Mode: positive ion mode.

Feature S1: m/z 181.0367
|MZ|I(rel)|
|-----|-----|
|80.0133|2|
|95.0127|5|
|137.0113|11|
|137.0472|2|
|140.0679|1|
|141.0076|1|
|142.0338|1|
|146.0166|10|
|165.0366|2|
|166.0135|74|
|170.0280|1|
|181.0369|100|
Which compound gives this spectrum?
Likely calcium adduct ion: CaC2H11N3O4+. tR 2.1 min.

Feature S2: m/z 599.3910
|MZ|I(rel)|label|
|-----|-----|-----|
|81.0699|5|C6H9+|
|84.0809|26|C5H10N+|
|102.0910|3||
|110.0966|2||
|115.0393|3|C5H7O3+|
|116.1070|3||
|123.1166|23|C9H15+|
|126.0546|2||
|159.0650|12|C7H11O4+|
|166.1588|4|C11H20N+|
|184.1697|61|C11H22NO+|
|194.0446|3|C9H8NO4+|
|202.1069|5|C9H16NO4+|
|216.1232|72|C10H18NO4+|
|227.1385|3|C11H19N2O3+|
|231.7408|2||
|285.1798|8|C14H25N2O4+|
|298.2011|36|C16H28NO4+|
|302.1936|5||
|330.4039|2||
|382.0484|2||
|385.2681|8|C20H37N2O5+|
|394.0946|2||
|499.2986|9||
|599.3907|100|C31H55N2O9+ precursor|
Best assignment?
Tentative composition C31H55N2O9+. tR 2.1 min.

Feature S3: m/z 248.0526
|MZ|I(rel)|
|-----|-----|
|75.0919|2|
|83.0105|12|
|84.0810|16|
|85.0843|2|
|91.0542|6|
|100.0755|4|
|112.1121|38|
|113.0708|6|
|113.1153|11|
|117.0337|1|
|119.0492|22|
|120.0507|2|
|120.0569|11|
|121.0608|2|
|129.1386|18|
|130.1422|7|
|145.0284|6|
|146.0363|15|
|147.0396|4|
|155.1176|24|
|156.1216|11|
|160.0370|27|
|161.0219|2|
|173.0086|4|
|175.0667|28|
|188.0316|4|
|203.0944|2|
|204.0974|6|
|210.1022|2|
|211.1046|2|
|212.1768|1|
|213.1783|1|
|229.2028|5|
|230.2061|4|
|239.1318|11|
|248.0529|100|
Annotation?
Ion formula C10H11NNaO5+; adduct and structure open. Another ion of the same compound would help confirm this. tR 2.1 min.

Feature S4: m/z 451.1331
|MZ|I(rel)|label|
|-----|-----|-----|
|110.0601|16|C6H8NO+|
|121.0284|3||
|122.0597|2||
|123.0445|1||
|138.0550|56|C7H8NO2+|
|153.0546|2||
|166.0499|100|C8H8NO3+|
|194.0442|6|C9H8NO4+|
|249.0382|2||
|431.0687|3||
|447.3463|2||
Which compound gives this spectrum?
Likely formula C10H11NO5 ([2M+H]+, ion C20H23N2O10+). Another ion of the same compound would help confirm this. tR 2.1 min.

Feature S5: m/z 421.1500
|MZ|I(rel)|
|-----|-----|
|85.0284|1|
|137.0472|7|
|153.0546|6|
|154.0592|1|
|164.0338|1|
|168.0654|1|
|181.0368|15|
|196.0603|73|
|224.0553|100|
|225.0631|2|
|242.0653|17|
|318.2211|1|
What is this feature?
Fragments with one fitting formula: 153.0546 C8H9O3+. Candidate ion formulas, none certain: C22H21N4O5+ 0.38. tR 2.1 min.

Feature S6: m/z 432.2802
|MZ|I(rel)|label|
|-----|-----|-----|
|87.0440|5|C4H7O2+|
|89.0597|100|C4H9O2+|
|107.0696|1||
|133.0858|69|C6H13O3+|
|175.0969|1||
|177.1122|17|C8H17O4+|
|202.0473|1||
|221.1389|3||
|327.2031|1||
|415.2540|20|C18H39O10+ (loss of NH3)|
Best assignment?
Likely Nonaethylene glycol, OCCOCCOCCOCCOCCOCCOCCOCCOCCO (C18H38O10, [M+NH4]+). tR 2.2 min.
Ranked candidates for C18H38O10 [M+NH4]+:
  Nonaethylene glycol, OCCOCCOCCOCCOCCOCCOCCOCCOCCO, p=0.88
  other, p=0.12

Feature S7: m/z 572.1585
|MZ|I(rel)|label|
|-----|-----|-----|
|82.0390|4||
|83.0104|7|C2H4NaO2+|
|84.0183|10||
|95.0103|17|C3H4NaO2+|
|96.0181|6||
|97.0259|5|C3H6NaO2+|
|112.0130|14||
|112.0495|3||
|113.0208|30|C3H6NaO3+|
|126.0287|10||
|128.0442|3||
|141.0521|28|C5H10NaO3+|
|156.0392|7||
|157.0472|20|C5H10NaO4+|
|169.0471|36|C6H10NaO4+|
|185.0420|41|C6H10NaO5+|
|186.0499|3||
|201.0368|58|C6H10NaO6+|
|202.0446|31||
|203.0524|28|C6H12NaO6+|
|245.0629|26|C8H14NaO7+|
|257.0629|7|C9H14NaO7+|
|259.0784|28|C9H16NaO7+|
|285.0938|5|C11H18NaO7+|
|287.0731|25|C10H16NaO8+|
|289.0887|5|C10H18NaO8+|
|301.0889|4||
|303.1042|14|C11H20NaO8+|
|319.0995|12|C11H20NaO9+|
|331.0995|35|C12H20NaO9+|
|347.0950|100|C12H20NaO10+|
|348.1027|12||
|365.1056|16|C12H22NaO11+|
|393.1001|29|C13H22NaO12+|
|541.1398|95|C21H28NNaO14+•|
|542.1464|3||
Identity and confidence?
Tentative composition C22H31NNaO15+. tR 2.2 min.

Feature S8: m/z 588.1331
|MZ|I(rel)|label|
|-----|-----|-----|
|98.9757|4||
|98.9841|3||
|99.9920|6||
|110.9841|5|C3H4KO2+|
|128.9945|3||
|157.0261|23|C5H10KO3+|
|158.9955|9||
|173.0214|13|C5H10KO4+|
|177.0073|5||
|185.0216|5|C6H10KO4+|
|201.0168|6|C6H10KO5+|
|216.0080|3||
|217.0108|55|C6H10KO6+|
|218.0194|6||
|219.0189|12||
|237.0288|11||
|242.2602|3||
|261.0359|20|C8H14KO7+|
|273.0375|5|C9H14KO7+|
|275.0533|14|C9H16KO7+|
|279.0372|6||
|303.0463|27|C10H16KO8+|
|305.0604|3||
|319.0787|14|C11H20KO8+|
|335.0743|5||
|345.0548|3||
|347.0729|38|C12H20KO9+|
|363.0686|4||
|364.0768|14||
|408.3231|3||
|409.0733|15|C13H22KO12+|
|557.1139|100|C21H28KNO14+•|
Which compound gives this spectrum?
Likely formula C22H31NO15 ([M+K]+, ion C22H31KNO15+). Another ion of the same compound would help confirm this. tR 2.2 min.

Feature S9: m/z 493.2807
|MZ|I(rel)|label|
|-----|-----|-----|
|84.0808|3|C5H10N+|
|91.0541|2|C7H7+|
|98.0964|9|C6H12N+|
|100.0756|6|C5H10NO+|
|110.0964|1||
|112.1120|6|C7H14N+|
|113.0708|2|C5H9N2O+|
|119.0491|10|C8H7O+|
|120.0569|7|C8H8O+•|
|129.1385|4|C7H17N2+|
|145.0282|1||
|146.0362|1||
|155.1178|21|C8H15N2O+|
|169.1335|2|C9H17N2O+|
|171.1493|1||
|172.1443|1||
|212.1756|4|C11H22N3O+|
|214.1913|5|C11H24N3O+|
|219.0807|1||
|225.0913|1||
|229.2022|11|C11H25N4O+|
|247.0750|2|C17H11O2+|
|251.0700|15|C16H11O3+|
|253.0855|3|C16H13O3+|
|265.0855|36|C17H13O3+|
|269.0803|3|C16H13O4+|
|322.1433|5|C20H20NO3+|
|348.1226|1||
|348.1602|2|C22H22NO3+|
|365.1866|1||
|366.1704|1||
|419.1963|3|C25H27N2O4+ (loss of C3H10N2)|
|450.2381|6|C26H32N3O4+ (loss of C2H5N)|
|464.2542|9|C27H34N3O4+ (loss of CH3N)|
|476.2541|5|C28H34N3O4+ (loss of NH3)|
|493.2808|100|C28H37N4O4+ precursor|
Annotation?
[M+H]+ of C28H36N4O4; a weak lead is O=C1C2c3cc(ccc3OC2c2ccc(O)cc2)C2CC(O)=NCCCN1CCCCNCCCN2 or something close to it. tR 2.2 min.
Ranked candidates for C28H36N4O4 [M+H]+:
  O=C1C2c3cc(ccc3OC2c2ccc(O)cc2)C2CC(O)=NCCCN1CCCCNCCCN2, p=0.35
  O=C1CC2NCCCNCCCCN(CCCN1)C(=O)C=Cc1ccc(O)c(c1)Oc1ccc2cc1, p=0.12
  O=C1CC2NCCCNCCCCN(CCCN1)C(=O)C1c3c(cccc32)OC1c1ccc(O)cc1, p=0.11
  O=C1CC2NCCCCNCCCN(CCCN1)C(=O)C1c3cc2ccc3OC1c1ccc(O)cc1, p=0.06
  other, p=0.36

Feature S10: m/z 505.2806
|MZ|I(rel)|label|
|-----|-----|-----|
|84.0808|8|C5H10N+|
|86.0964|1||
|91.0542|1||
|98.0964|5|C6H12N+|
|100.1122|3|C6H14N+|
|110.0964|4|C7H12N+|
|119.0491|9|C8H7O+|
|120.0571|6|C8H8O+•|
|145.0282|1||
|153.1021|11|C8H13N2O+|
|155.1180|5|C8H15N2O+|
|155.1547|1||
|184.1444|7|C9H18N3O+|
|186.1600|1||
|198.1604|9|C10H20N3O+|
|203.0933|1||
|237.0899|1||
|251.0708|1||
|265.0855|54|C17H13O3+|
|291.0635|1||
|348.1226|4|C21H18NO4+|
|350.1755|1||
|363.1714|1||
|389.1843|2|C24H25N2O3+|
|417.1801|6|C25H25N2O4+ (loss of C4H12N2)|
|419.1974|14|C25H27N2O4+ (loss of C4H10N2)|
|448.2218|12|C26H30N3O4+ (loss of C3H7N)|
|450.2380|11|C26H32N3O4+ (loss of C3H5N)|
|460.2202|1||
|462.2384|39|C27H32N3O4+ (loss of C2H5N)|
|487.2681|1||
|505.2808|100|C29H37N4O4+ precursor|
What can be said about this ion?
Tentative composition C29H37N4O4+. tR 2.2 min.

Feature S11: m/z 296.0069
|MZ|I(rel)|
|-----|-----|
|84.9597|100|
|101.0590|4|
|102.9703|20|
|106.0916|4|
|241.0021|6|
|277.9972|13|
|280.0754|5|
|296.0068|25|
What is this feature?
Reads as inorganic or metal-containing ion. tR 2.2 min.

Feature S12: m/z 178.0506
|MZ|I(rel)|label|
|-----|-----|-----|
|88.0215|2||
|91.0541|3||
|95.0491|8|C6H7O+ (loss of C3HNO2)|
|119.0492|10|C8H7O+ (loss of CHNO2)|
|122.0599|11|C7H8NO+ (loss of C2O2)|
|135.0315|9||
|141.0544|3||
|146.0321|1||
|150.0550|100|C8H8NO2+ (loss of CO)|
|172.9530|1||
|178.0498|33|C9H8NO3+ precursor|
What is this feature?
Likely formula C9H7NO3 ([M+H]+, ion C9H8NO3+). tR 2.3 min.
Ranked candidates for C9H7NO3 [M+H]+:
  5-Methoxyisatin, COc1ccc2c(c1)C(=O)C(=O)N2, p=0.18
  other, p=0.82

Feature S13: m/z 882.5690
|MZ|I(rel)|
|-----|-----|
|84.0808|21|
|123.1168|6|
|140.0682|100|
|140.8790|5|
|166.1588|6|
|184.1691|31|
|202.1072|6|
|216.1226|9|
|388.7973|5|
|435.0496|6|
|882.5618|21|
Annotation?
Fragments with one fitting formula: 166.1588 C11H20N+, 123.1168 C9H15+, 84.0808 C5H10N+. Commonly read as 84.0808 (lysine or pipecolate immonium), though other structures fit. tR 2.3 min.

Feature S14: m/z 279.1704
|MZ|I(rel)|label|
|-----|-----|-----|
|80.9480|5||
|84.9599|3||
|86.0965|100|C5H12N+|
|120.0807|14|C8H10N+|
|149.0234|7|C8H5O3+|
|166.0866|14|C9H12NO2+|
|219.0570|5||
|220.9353|1||
|279.1712|3|C15H23N2O3+ precursor|
Best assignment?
[M+H]+ of C15H22N2O3; a weak lead is H-Leu-Phe-OH, CC(C)CC(N)C(=O)NC(Cc1ccccc1)C(=O)O or something close to it. tR 2.3 min.
Ranked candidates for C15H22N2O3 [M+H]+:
  H-Leu-Phe-OH, CC(C)CC(N)C(=O)NC(Cc1ccccc1)C(=O)O, p=0.52
  H-Ile-Phe, CCC(C)C(N)C(=O)NC(Cc1ccccc1)C(=O)O, p=0.06
  other, p=0.42

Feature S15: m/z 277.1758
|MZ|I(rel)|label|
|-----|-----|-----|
|79.9657|3||
|87.0441|47|C4H7O2+|
|150.0312|3||
|158.0808|13|C7H12NO3+|
|172.0968|100|C8H14NO3+|
Best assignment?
Tentative composition C12H25N2O5+. tR 2.3 min.

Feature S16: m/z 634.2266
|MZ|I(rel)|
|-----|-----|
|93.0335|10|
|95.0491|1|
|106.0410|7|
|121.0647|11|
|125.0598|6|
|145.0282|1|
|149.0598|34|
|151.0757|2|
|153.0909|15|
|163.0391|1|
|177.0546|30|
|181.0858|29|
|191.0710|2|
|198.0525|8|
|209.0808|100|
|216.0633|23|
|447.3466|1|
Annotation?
Fragments with one fitting formula: 125.0598 C7H9O2+, 121.0647 C8H9O+, 93.0335 C6H5O+. Candidate ion formulas, none certain: C27H41NO14P+ 0.34; C32H37NNaO11+ 0.12. tR 2.3 min.

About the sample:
Organism or sample type: Zea mays, Bacillus subtilis
Acquired on: Q-Exactive
Preparation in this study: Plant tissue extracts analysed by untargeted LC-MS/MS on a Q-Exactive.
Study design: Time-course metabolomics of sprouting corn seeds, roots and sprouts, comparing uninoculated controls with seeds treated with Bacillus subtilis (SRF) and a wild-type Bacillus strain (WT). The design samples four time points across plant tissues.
Time: time point T3
Material: root
Data set: Corn Time Laps II
MassIVE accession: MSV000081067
